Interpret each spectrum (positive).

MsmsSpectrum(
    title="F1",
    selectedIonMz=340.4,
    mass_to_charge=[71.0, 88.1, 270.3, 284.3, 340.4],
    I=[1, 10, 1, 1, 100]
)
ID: Tentative composition C22H46NO+. A better scan would help confirm this. tR 5.5 min.

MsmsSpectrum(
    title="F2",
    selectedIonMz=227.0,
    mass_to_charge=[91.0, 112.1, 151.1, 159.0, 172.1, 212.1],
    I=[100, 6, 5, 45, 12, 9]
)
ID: Likely salt cluster ion: C3HO4F3Na3+. A better scan would help confirm this. tR 7.6 min.

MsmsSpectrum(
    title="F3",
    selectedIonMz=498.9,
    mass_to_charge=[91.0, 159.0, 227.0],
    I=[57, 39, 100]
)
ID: Likely salt cluster ion: C7H3O10F6Na6+. tR 7.7 min.

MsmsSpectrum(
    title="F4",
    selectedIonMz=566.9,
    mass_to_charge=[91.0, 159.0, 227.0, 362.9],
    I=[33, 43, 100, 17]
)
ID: Reads as inorganic or metal-containing ion. tR 7.8 min.

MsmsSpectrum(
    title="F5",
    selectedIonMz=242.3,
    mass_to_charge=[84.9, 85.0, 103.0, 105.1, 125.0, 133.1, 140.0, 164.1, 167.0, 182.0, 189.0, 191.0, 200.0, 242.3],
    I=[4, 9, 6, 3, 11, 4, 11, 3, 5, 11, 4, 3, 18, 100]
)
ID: Tentative composition C16H36N+. A better scan would help confirm this. tR 3.8 min.

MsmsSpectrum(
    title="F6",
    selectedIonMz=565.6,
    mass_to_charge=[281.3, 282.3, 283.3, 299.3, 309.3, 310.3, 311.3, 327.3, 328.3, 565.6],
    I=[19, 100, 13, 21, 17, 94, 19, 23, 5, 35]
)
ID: Tentatively N-[2-(hexadecanoylamino)ethyl]octadecanamide, CCCCCCCCCCCCCCCCCC(=O)NCCNC(=O)CCCCCCCCCCCCCCC or a related isomer (C36H72N2O2, [M+H]+). A better scan would help confirm this. tR 5.6 min.
Candidates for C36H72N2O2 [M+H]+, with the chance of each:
N-[2-(hexadecanoylamino)ethyl]octadecanamide, CCCCCCCCCCCCCCCCCC(=O)NCCNC(=O)CCCCCCCCCCCCCCC, p=69%
other, p=31%

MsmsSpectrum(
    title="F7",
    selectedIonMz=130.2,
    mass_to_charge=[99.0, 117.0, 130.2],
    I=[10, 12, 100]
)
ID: Tentative composition C8H20N+. A better scan would help confirm this. tR 6.3 min.

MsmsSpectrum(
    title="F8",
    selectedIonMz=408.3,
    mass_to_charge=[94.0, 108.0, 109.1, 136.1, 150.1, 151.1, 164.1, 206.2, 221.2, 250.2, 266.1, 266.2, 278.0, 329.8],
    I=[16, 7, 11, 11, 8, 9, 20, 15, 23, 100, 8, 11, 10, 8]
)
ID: Tentative composition C24H42NO4+. tR 4.8 min.

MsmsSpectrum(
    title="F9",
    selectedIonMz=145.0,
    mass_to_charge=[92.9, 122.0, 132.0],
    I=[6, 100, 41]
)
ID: Likely chromium adduct ion: CrC2H7NO3+. A better scan would help confirm this. tR 5.6 min.

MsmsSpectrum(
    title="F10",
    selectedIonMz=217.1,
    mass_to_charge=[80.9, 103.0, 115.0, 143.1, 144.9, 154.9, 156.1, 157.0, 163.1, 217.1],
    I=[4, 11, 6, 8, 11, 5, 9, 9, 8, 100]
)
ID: Reads as inorganic or metal-containing ion. A better scan would help confirm this. tR 6.1 min.

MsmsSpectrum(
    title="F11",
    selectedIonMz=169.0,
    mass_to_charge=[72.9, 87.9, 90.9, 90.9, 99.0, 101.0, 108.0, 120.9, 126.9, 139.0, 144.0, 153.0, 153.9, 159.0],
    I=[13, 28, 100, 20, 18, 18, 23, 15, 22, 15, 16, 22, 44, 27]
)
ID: Reads as inorganic or metal-containing ion. A better scan would help confirm this. tR 7.9 min.

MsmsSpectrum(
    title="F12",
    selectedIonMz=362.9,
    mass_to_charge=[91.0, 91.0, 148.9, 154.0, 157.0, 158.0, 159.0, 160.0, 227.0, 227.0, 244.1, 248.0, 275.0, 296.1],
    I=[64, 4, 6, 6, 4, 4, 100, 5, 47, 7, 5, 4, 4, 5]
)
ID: Likely salt cluster ion: C5H5O10Na6+. tR 7.5 min.

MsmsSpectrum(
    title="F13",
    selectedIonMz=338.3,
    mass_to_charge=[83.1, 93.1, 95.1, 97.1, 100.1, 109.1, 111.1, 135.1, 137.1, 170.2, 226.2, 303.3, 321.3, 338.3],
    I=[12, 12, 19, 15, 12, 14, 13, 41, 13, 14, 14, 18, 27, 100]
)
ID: A weak lead: FA 22:1 amide, C22H43NO, [M+H]+. tR 5.3 min.

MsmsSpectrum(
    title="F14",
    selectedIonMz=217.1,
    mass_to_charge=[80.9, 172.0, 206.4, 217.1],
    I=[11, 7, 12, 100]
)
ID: Reads as inorganic or metal-containing ion. A better scan would help confirm this. tR 6.1 min.

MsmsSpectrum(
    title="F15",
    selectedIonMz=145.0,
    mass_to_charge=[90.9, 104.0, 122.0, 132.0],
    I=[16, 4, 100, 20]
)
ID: Likely chromium adduct ion: CrC2H7NO3+. tR 7.5 min.

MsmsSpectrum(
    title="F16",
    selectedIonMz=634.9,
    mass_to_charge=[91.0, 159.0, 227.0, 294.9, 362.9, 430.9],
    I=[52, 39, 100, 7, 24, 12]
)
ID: Reads as inorganic or metal-containing ion. tR 7.7 min.

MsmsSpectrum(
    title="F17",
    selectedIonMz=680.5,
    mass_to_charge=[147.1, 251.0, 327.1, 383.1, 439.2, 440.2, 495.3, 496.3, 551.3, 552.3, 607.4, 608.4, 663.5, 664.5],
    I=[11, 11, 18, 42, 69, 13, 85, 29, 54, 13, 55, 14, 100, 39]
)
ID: Likely Tris(2,4-di-tert-butylphenyl)phosphate, CC(C)(C)c1ccc(OP(=O)(Oc2ccc(C(C)(C)C)cc2C(C)(C)C)Oc2ccc(C(C)(C)C)cc2C(C)(C)C)c(C(C)(C)C)c1 (C42H63O4P, [M+NH4]+). Likely class: Organic phosphoric acids and derivatives. tR 6.9 min.
Candidates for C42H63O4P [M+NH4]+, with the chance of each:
Tris(2,4-di-tert-butylphenyl)phosphate, CC(C)(C)c1ccc(OP(=O)(Oc2ccc(C(C)(C)C)cc2C(C)(C)C)Oc2ccc(C(C)(C)C)cc2C(C)(C)C)c(C(C)(C)C)c1, p=84%
other, p=16%

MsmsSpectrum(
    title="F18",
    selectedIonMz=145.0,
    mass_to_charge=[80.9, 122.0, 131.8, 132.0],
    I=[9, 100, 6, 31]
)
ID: Tentative composition C2H7ClO3P+. tR 6.0 min.

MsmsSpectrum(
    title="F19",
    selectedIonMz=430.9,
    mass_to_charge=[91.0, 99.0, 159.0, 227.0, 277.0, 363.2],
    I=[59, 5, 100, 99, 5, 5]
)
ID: Reads as inorganic or metal-containing ion. tR 7.5 min.

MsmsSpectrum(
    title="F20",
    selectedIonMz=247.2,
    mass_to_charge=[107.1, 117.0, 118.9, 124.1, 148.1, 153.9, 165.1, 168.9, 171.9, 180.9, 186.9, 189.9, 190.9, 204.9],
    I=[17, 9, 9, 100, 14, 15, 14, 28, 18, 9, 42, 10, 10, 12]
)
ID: Tentative composition C12H19N6+. A better scan would help confirm this. tR 7.9 min.

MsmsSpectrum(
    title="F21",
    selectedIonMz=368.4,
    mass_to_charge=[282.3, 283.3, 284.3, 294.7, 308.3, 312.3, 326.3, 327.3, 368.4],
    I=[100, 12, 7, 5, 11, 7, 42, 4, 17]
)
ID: Likely formula C23H45NO2 ([M+H]+, ion C23H46NO2+). tR 5.7 min.

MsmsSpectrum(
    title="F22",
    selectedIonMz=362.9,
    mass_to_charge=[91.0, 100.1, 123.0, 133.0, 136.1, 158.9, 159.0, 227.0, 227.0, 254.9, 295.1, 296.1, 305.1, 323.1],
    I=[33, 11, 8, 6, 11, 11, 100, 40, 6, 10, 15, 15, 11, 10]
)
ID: Reads as inorganic or metal-containing ion. tR 6.9 min.

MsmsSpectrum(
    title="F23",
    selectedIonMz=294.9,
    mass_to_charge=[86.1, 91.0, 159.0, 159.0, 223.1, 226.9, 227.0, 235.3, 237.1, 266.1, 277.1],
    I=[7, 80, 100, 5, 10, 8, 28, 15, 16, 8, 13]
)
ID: Reads as inorganic or metal-containing ion. tR 7.4 min.

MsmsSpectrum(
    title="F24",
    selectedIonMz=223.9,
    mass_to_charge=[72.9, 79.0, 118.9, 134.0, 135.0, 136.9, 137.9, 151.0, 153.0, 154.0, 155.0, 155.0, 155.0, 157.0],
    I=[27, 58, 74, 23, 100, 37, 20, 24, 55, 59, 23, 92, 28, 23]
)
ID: Reads as inorganic or metal-containing ion. A better scan would help confirm this. tR 8.1 min.

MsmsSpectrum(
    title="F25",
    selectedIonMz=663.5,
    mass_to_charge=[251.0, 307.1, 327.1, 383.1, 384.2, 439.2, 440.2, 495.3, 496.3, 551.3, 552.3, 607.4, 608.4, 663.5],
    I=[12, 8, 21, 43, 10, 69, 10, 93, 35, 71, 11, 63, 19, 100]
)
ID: Likely Tris(2,4-di-tert-butylphenyl)phosphate, CC(C)(C)c1ccc(OP(=O)(Oc2ccc(C(C)(C)C)cc2C(C)(C)C)Oc2ccc(C(C)(C)C)cc2C(C)(C)C)c(C(C)(C)C)c1 (C42H63O4P, [M+H]+). Likely class: Organic phosphoric acids and derivatives. tR 6.9 min.
Candidates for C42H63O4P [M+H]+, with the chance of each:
Tris(2,4-di-tert-butylphenyl)phosphate, CC(C)(C)c1ccc(OP(=O)(Oc2ccc(C(C)(C)C)cc2C(C)(C)C)Oc2ccc(C(C)(C)C)cc2C(C)(C)C)c(C(C)(C)C)c1, p=81%
other, p=19%

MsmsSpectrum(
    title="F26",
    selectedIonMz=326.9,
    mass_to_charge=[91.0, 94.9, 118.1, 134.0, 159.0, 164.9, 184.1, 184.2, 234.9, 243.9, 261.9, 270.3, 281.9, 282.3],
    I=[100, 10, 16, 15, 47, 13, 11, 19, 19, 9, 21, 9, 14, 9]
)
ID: Likely salt cluster ion: C2H6O6Cl2Na4K+. A better scan would help confirm this. tR 6.9 min.

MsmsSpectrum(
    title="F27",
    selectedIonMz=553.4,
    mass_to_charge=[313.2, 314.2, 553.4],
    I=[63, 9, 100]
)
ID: Tentative composition C30H58NaO5S+. tR 5.8 min.
Candidates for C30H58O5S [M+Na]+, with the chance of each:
Didodecyl 3,3'-sulphinylbispropionate, CCCCCCCCCCCCOC(=O)CC[S+]([O-])CCC(=O)OCCCCCCCCCCCC, p=37%
other, p=63%

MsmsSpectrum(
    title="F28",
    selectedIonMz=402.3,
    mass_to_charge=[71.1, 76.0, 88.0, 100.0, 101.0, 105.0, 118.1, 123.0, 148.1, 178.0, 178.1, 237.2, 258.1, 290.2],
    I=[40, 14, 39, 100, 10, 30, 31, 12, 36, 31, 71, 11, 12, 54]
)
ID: [M+H]+ of C22H43NO5; best candidate, uncertain: CCCCC(CC)COC(=O)CCN(O)CCC(=O)OCC(CC)CCCC. A better scan would help confirm this. tR 4.7 min.
Candidates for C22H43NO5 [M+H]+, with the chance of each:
CCCCC(CC)COC(=O)CCN(O)CCC(=O)OCC(CC)CCCC, p=61%
other, p=39%

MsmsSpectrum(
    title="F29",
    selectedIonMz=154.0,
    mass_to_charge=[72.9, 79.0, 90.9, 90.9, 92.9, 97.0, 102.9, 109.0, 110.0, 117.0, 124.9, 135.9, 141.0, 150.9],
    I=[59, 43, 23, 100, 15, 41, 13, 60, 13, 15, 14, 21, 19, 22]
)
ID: Reads as inorganic or metal-containing ion. A better scan would help confirm this. tR 7.9 min.

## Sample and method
Instrument: Maxis II HD Bruker q-TOF
Sample metadata: run type: standard
Title: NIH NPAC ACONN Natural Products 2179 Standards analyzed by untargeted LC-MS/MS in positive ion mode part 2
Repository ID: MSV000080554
